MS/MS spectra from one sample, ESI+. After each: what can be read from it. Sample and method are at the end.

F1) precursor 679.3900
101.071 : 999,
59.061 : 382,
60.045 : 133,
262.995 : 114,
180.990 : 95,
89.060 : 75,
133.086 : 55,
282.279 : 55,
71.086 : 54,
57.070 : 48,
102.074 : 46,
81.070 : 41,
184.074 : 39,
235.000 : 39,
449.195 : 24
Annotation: Small ions: 101.071 C4H9N2O+, 89.060 C4H9O2+, 71.086 C5H11+, 60.045 C2H6NO+, 59.061 C2H7N2+. Retention time: 5.1 min.

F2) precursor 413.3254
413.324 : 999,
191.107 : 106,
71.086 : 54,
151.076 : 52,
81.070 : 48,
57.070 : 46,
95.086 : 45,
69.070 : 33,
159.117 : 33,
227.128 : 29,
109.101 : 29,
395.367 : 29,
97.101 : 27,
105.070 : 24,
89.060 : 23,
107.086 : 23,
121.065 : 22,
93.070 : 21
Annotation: The ion is C22H46NaO5+. Likely class: Organooxygen compounds. Another ion of the same compound would help confirm this. Retention time: 5.2 min.
Peaks:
413.324 C22H46NaO5+ (precursor)
159.117 C12H15+
121.065 C8H9O+
109.101 C8H13+
107.086 C8H11+
105.070 C8H9+
97.101 C7H13+
95.086 C7H11+
93.070 C7H9+
81.070 C6H9+
71.086 C5H11+
69.070 C5H9+
57.070 C4H9+

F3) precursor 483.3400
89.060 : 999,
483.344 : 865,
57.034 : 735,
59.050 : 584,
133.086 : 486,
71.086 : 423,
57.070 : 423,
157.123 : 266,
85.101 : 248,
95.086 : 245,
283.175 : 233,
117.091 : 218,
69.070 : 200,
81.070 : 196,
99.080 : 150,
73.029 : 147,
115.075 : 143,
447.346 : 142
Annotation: Small ions: 95.086 C7H11+, 89.060 C4H9O2+, 85.101 C6H13+, 81.070 C6H9+, 73.029 C3H5O2+, 71.086 C5H11+, 69.070 C5H9+, 59.050 C3H7O+, 57.070 C4H9+, 57.034 C3H5O+. Commonly read as 89.060 (polyethylene glycol unit), though other structures fit. Retention time: 5.2 min.

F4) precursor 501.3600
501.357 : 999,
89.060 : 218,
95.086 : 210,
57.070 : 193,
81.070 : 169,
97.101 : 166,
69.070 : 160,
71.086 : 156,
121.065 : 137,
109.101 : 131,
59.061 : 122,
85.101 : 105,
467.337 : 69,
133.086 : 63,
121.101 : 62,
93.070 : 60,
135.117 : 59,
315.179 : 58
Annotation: Small ions: 135.117 C10H15+, 121.101 C9H13+, 109.101 C8H13+, 97.101 C7H13+, 95.086 C7H11+, 93.070 C7H9+, 89.060 C4H9O2+, 85.101 C6H13+, 81.070 C6H9+, 71.086 C5H11+, 69.070 C5H9+, 59.061 C2H7N2+, 57.070 C4H9+. Commonly read as 89.060 (polyethylene glycol unit), though other structures fit. Retention time: 5.2 min.

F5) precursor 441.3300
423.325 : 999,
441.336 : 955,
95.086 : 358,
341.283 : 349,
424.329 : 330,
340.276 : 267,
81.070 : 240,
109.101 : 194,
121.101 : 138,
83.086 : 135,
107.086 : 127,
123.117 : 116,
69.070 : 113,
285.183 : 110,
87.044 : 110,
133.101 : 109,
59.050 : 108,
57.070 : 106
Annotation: Small ions: 133.101 C10H13+, 123.117 C9H15+, 121.101 C9H13+, 109.101 C8H13+, 107.086 C8H11+, 95.086 C7H11+, 87.044 C4H7O2+, 83.086 C6H11+, 81.070 C6H9+, 69.070 C5H9+, 59.050 C3H7O+, 57.070 C4H9+. Retention time: 5.2 min.

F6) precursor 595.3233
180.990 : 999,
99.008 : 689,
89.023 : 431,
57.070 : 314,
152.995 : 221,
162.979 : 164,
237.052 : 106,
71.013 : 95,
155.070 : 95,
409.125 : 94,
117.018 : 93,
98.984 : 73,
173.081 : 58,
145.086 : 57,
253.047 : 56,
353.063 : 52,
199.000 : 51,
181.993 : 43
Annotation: Ion formula probably C28H52O11P+. Retention time: 5.2 min.
Peaks:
409.125 C16H26O10P+
353.063 C12H18O10P+
253.047 C8H14O7P+
237.052 C8H14O6P+
199.000 C4H8O7P+
180.990 C4H6O6P+
173.081 C8H13O4+
162.979 C4H4O5P+
155.070 C8H11O3+
152.995 C3H6O5P+
145.086 C7H13O3+
117.018 C4H5O4+
99.008 C4H3O3+
98.984 H4O4P+
89.023 C3H5O3+
71.013 C3H3O2+
57.070 C4H9+

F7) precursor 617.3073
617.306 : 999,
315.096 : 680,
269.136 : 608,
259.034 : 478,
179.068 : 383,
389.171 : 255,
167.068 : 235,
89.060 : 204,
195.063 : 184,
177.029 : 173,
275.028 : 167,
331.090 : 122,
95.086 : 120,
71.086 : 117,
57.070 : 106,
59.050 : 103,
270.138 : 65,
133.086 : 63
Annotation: Small ions: 95.086 C7H11+, 89.060 C4H9O2+, 71.086 C5H11+, 59.050 C3H7O+, 57.070 C4H9+. Commonly read as 89.060 (polyethylene glycol unit), though other structures fit. Retention time: 5.2 min.

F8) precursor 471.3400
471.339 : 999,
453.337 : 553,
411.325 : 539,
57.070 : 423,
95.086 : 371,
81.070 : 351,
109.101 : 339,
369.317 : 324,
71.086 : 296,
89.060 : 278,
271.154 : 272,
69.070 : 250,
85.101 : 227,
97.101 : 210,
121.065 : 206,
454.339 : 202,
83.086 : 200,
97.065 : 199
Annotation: Small ions: 109.101 C8H13+, 97.101 C7H13+, 95.086 C7H11+, 89.060 C4H9O2+, 85.101 C6H13+, 83.086 C6H11+, 81.070 C6H9+, 71.086 C5H11+, 69.070 C5H9+, 57.070 C4H9+. Commonly read as 89.060 (polyethylene glycol unit), though other structures fit. Retention time: 5.2 min.

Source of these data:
Organism: Homo sapiens
Acquired on: Q Exactive
Study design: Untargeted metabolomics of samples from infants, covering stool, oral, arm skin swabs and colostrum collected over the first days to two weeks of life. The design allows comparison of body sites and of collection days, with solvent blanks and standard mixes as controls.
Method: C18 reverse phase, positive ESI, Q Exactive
Time: day 1
Extract: ethanol-water (9:1)
Material: feces
Tags: SEED, untargeted metabolomics, fecal
MassIVE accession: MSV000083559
